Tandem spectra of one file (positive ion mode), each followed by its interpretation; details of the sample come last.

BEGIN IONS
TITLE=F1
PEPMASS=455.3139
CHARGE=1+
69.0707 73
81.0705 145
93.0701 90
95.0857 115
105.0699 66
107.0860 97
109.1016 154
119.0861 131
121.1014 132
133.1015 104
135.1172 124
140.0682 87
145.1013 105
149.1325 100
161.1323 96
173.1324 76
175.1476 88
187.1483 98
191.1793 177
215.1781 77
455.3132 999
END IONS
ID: Best ion formula, uncertain: C27H44NaO4+. Eluted at 5.6 min.
Peaks:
- m/z 69.0707 C5H9+
- m/z 81.0705 C6H9+
- m/z 93.0701 C7H9+
- m/z 95.0857 C7H11+
- m/z 105.0699 C8H9+
- m/z 107.0860 C8H11+
- m/z 109.1016 C8H13+
- m/z 119.0861 C9H11+
- m/z 121.1014 C9H13+
- m/z 133.1015 C10H13+
- m/z 135.1172 C10H15+
- m/z 145.1013 C11H13+
- m/z 149.1325 C11H17+
- m/z 161.1323 C12H17+
- m/z 173.1324 C13H17+
- m/z 175.1476 C13H19+
- m/z 187.1483 C14H19+
- m/z 191.1793 C14H23+
- m/z 455.3132 C27H44NaO4+ (precursor)
Chance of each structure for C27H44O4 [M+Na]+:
- Calcitetrol, C=C1C(=CC=C2CCCC3(C)C2CCC3C(C)CCC(O)C(C)(C)O)CC(O)CC1O: 0.47
- other: 0.53

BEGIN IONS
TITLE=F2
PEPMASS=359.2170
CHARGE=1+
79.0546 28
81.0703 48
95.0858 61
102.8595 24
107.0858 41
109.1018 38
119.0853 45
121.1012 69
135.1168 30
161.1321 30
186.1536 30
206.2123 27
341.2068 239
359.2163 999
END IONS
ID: Best ion formula, uncertain: C17H31N2O6+. This scan alone may not settle the call. Eluted at 5.6 min.
Peaks:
- m/z 79.0546 C6H7+
- m/z 81.0703 C6H9+
- m/z 95.0858 C7H11+
- m/z 107.0858 C8H11+
- m/z 109.1018 C8H13+
- m/z 119.0853 C9H11+
- m/z 121.1012 C9H13+
- m/z 135.1168 C10H15+
- m/z 161.1321 C12H17+
- m/z 341.2068 C17H29N2O5+ (loss of H2O)
- m/z 359.2163 C17H31N2O6+ (precursor)
Chance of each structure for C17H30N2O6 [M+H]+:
- Bengamide E, COC(C(=O)NC1CCCCNC1=O)C(O)C(O)C(O)C=CC(C)C: 0.14
- CCC12CN3CC(CC)(CN(C1)C3C(O)C(O)C(O)C(O)CO)C2=O: 0.06
- COC(C(=O)N1CCCCC(N)C1=O)C(O)C(O)C(O)C=CC(C)C: 0.03
- other: 0.77

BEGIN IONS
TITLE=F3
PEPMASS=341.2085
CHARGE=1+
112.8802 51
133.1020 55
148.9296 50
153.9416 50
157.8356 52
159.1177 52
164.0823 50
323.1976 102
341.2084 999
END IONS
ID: Best ion formula, uncertain: C20H30NaO3+. This scan alone may not settle the call. Eluted at 5.6 min.

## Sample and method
Source: Rattus norvegicus
Mass spectrometer: Q Exactive
Treatment: control diet
Method: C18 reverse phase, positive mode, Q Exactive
Latitude and longitude as deposited: 42.06 N, 87.67 W
Extract: methanol-water methanol-water (1:1)
Material: feces
Strain: Sprague Dawley
Time: time point 2
Project: ONR Primary - Stool and Plasma
MassIVE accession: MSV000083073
